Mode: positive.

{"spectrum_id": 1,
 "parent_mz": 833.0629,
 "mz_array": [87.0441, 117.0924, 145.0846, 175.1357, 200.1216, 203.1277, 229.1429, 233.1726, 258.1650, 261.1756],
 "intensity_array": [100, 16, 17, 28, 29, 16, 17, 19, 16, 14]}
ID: Low-mass fragments fit 87.0441 C4H7O2+. No formula scored well. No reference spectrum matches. tR 553 s.

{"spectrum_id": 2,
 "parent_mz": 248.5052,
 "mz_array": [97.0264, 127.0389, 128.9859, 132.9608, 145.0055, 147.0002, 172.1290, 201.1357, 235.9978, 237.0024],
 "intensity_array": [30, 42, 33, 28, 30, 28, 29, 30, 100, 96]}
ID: No formula scored well. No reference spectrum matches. tR 131 s.

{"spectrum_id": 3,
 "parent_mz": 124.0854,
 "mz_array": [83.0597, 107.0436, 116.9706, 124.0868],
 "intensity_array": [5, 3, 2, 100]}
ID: Ion formula probably C6H10N3+. (p = 0.88). tR 575 s.
Annotated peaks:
83.0597 = C4H7N2+ loss of C2H3N
124.0868 = precursor

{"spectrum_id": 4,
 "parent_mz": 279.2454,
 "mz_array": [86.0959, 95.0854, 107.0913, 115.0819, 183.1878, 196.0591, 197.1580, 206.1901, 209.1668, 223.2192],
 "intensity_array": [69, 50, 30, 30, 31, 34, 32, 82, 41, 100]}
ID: No formula scored well. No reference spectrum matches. tR 330 s.

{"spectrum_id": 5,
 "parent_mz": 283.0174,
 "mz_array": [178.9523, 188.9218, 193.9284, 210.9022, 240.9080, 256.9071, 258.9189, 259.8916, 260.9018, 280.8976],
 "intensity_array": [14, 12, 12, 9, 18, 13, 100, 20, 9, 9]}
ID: Likely inorganic or metal-containing ion. (p = 0.65). tR 678 s.

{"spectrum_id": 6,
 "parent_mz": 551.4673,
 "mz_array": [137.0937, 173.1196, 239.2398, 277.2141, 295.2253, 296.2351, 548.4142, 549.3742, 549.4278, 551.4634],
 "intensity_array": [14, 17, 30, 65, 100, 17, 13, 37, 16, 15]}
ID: Ion formula probably C34H63O5+. This scan alone may not settle the call. tR 495 s.

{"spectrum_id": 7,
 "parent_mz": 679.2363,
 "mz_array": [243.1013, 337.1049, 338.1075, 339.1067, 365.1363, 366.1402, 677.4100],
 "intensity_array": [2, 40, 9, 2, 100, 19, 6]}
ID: Candidate ion formulas, none certain: C34H40NaO13+ (score 0.40, explains 73%). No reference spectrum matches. tR 552 s.

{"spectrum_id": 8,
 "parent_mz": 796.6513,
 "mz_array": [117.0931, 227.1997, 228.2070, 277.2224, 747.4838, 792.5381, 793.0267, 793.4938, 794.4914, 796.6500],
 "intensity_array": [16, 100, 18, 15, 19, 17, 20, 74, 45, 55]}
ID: No formula scored well. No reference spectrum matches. tR 564 s.

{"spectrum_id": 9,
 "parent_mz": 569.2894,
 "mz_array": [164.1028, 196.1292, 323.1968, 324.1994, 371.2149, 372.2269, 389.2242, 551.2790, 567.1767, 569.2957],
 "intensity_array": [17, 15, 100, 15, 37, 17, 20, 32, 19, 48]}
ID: Neutral losses: H2O to 551.2790. No formula scored well. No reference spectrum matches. tR 120 s.

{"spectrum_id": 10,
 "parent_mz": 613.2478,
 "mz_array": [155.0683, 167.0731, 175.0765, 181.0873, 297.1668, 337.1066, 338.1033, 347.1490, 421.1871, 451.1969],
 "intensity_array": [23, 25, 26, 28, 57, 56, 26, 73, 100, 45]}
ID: Neutral losses: C6H10O5 to 451.1969. No formula scored well. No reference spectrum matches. tR 148 s.

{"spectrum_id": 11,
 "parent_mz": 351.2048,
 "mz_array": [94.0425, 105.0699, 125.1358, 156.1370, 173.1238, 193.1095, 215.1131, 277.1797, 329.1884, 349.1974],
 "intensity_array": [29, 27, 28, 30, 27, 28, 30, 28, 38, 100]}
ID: Low-mass fragments fit 105.0699 C8H9+. No formula scored well. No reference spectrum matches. tR 291 s.

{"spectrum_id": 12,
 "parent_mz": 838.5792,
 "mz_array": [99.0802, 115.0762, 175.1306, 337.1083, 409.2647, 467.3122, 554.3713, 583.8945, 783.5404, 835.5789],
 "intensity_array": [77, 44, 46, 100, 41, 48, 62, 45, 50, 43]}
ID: Low-mass fragments fit 115.0762 C6H11O2+. No formula scored well. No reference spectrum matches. tR 587 s.

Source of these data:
Sample origin: Homo sapiens
Instrument: maXis
Preparation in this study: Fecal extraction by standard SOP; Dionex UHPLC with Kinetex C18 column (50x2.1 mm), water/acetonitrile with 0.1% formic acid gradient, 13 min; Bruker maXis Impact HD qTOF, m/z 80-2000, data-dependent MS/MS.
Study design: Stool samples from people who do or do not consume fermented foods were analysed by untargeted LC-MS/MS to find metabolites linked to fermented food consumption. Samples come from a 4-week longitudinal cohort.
Material: feces
Title: Danone fermentation study
